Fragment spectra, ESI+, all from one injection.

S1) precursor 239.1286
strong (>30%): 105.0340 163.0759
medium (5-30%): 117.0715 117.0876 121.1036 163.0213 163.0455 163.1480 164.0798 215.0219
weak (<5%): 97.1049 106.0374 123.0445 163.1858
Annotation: Likely formula C13H18O4 ([M+H]+, ion C13H19O4+). This scan alone may not settle the call. Estimated probability 0.93. It comes off at 5.2 min.
Peaks: m/z 105.0340 C7H5O+ | m/z 117.0715 C9H9+ | m/z 123.0445 C7H7O2+ | m/z 163.0759 C10H11O2+
Structure candidates for C13H18O4 [M+H]+, most likely first: 0.17 1-(2-hydroxypropoxy)propan-2-yl benzoate, CC(O)COCC(C)OC(=O)c1ccccc1 | 0.08 1-(1-hydroxypropan-2-yloxy)propan-2-yl benzoate, CC(CO)OCC(C)OC(=O)c1ccccc1 | 0.08 2-(2-hydroxypropoxy)propyl benzoate, CC(O)COC(C)COC(=O)c1ccccc1 | 0.05 3-(3-hydroxypropoxy)propyl benzoate, O=C(OCCCOCCCO)c1ccccc1 | 0.04 2-(1-hydroxypropan-2-yloxy)propyl benzoate, CC(CO)OC(C)COC(=O)c1ccccc1 | 0.58 not listed

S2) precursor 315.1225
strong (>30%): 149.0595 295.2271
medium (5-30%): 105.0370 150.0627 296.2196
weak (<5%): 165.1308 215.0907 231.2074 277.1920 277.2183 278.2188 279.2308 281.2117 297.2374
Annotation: Tentatively Diethylene glycol dibenzoate, O=C(OCCOCCOC(=O)c1ccccc1)c1ccccc1 or a related isomer (C18H18O5, [M+H]+). Estimated probability 0.57. It comes off at 5.3 min.
Peaks: m/z 149.0595 C9H9O2+ | m/z 215.0907 C10H15O5+
Structure candidates for C18H18O5 [M+H]+, most likely first: 0.43 Diethylene glycol dibenzoate, O=C(OCCOCCOC(=O)c1ccccc1)c1ccccc1 | 0.57 not listed

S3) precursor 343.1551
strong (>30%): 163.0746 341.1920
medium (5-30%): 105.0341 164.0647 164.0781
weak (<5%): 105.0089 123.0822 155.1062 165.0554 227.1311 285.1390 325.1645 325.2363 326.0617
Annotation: [M+H]+ of C20H22O5; best candidate, uncertain: Di(propylene glycol) dibenzoate, CC(COCC(C)OC(=O)c1ccccc1)OC(=O)c1ccccc1. Estimated probability 0.63. It comes off at 5.3 min.
Peaks: m/z 105.0341 C7H5O+ | m/z 123.0822 C8H11O+ | m/z 163.0746 C10H11O2+ | m/z 165.0554 C9H9O3+
Structure candidates for C20H22O5 [M+H]+, most likely first: 0.63 Di(propylene glycol) dibenzoate, CC(COCC(C)OC(=O)c1ccccc1)OC(=O)c1ccccc1 | 0.09 2-(2-benzoyloxypropoxy)propyl benzoate, CC(COC(=O)c1ccccc1)OCC(C)OC(=O)c1ccccc1 | 0.05 3-(3-benzoyloxypropoxy)propyl benzoate, O=C(OCCCOCCCOC(=O)c1ccccc1)c1ccccc1 | 0.23 not listed

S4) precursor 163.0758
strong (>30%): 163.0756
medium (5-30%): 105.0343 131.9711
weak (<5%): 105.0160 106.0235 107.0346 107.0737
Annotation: Ion formula probably C10H11O2+. Possibly formed in the source. It comes off at 5.3 min.

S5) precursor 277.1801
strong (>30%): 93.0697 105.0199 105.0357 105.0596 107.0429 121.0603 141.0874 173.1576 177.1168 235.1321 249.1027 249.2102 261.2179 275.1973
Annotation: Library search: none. No confident formula. Mass differences fit C3H6 to 235.1321. It comes off at 5.3 min.

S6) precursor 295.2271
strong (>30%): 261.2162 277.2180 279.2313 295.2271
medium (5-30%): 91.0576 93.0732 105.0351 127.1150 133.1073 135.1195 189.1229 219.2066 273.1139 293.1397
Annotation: Ion formula probably C18H31O3+. Some main peaks are unassigned, so the spectrum may be mixed. It comes off at 5.4 min.

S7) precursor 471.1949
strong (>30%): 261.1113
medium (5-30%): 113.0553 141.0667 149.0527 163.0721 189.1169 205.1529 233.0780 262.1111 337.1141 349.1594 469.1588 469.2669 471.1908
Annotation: Likely formula C24H32O8 ([M+Na]+, ion C24H32NaO8+). This scan alone may not settle the call. Estimated probability 0.75. It comes off at 5.4 min.
Peaks: m/z 163.0721 C8H12NaO2+ | m/z 233.0780 C11H14NaO4+ | m/z 349.1594 C17H26NaO6+

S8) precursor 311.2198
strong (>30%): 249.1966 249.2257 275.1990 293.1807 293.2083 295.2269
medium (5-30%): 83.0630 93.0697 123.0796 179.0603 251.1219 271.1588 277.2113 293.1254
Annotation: Ion formula probably C18H31O4+. This scan alone may not settle the call. Some main peaks are unassigned, so the spectrum may be mixed. It comes off at 5.4 min.

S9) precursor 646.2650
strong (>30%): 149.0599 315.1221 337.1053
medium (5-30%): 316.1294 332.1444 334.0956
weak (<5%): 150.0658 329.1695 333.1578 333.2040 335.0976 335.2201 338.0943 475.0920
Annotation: [2M+NH4]+ of C18H18O5; best candidate, uncertain: Diethylene glycol dibenzoate, O=C(OCCOCCOC(=O)c1ccccc1)c1ccccc1. Another ion of the same compound would help confirm this. Estimated probability 0.52. It comes off at 5.5 min.
Peaks: m/z 149.0599 C9H9O2+ | m/z 315.1221 C18H19O5+ | m/z 332.1444 C25H18N+ | m/z 334.0956 C16H16NO7+ | m/z 337.1053 C20H17O5+

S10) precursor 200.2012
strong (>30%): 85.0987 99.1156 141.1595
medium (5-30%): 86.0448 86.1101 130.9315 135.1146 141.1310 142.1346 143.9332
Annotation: Composition C12H26NO+; not identified further. This scan alone may not settle the call. Some main peaks are unassigned, so the spectrum may be mixed. It comes off at 5.5 min.

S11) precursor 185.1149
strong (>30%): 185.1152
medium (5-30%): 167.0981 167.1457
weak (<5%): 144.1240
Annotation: Ion formula probably C10H17O3+. This scan alone may not settle the call. It comes off at 5.5 min.

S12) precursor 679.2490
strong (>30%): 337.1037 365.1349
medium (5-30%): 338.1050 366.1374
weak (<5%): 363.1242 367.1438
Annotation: Likely formula C19H20O5 ([2M+Na]+, ion C38H40NaO10+). Another ion of the same compound would help confirm this. Estimated probability 0.78. It comes off at 5.5 min.

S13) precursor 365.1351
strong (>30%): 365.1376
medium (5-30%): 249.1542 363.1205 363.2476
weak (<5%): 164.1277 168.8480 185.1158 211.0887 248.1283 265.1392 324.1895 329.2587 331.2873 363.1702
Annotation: Composition C20H22NaO5+; not identified further. Another ion of the same compound would help confirm this. It comes off at 5.6 min.

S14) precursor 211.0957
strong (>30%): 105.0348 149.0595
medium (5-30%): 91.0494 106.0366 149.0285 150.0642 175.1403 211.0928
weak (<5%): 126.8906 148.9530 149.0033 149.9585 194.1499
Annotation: Likely 2-(2-Hydroxyethoxy)ethyl benzoate, O=C(OCCOCCO)c1ccccc1 (C11H14O4, [M+H]+). This scan alone may not settle the call. Estimated probability 0.77. It comes off at 5.6 min.
Peaks: m/z 105.0348 C7H5O+ benzoyl | m/z 149.0595 C9H9O2+
Structure candidates for C11H14O4 [M+H]+, most likely first: 0.77 2-(2-Hydroxyethoxy)ethyl benzoate, O=C(OCCOCCO)c1ccccc1 | 0.23 not listed

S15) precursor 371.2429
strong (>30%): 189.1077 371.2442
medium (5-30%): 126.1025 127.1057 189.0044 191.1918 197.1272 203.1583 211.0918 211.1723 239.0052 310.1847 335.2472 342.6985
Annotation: Ion formula probably C20H35O6+. Another ion of the same compound would help confirm this. It comes off at 5.6 min.

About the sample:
Organism or sample type: Homo sapiens
MS platform: maXis
Method: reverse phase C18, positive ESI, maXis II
Extract: 80% methanol
Treatment: decomposition of donor body outdoors
Clinical group: deceased
Material: skin swab
Data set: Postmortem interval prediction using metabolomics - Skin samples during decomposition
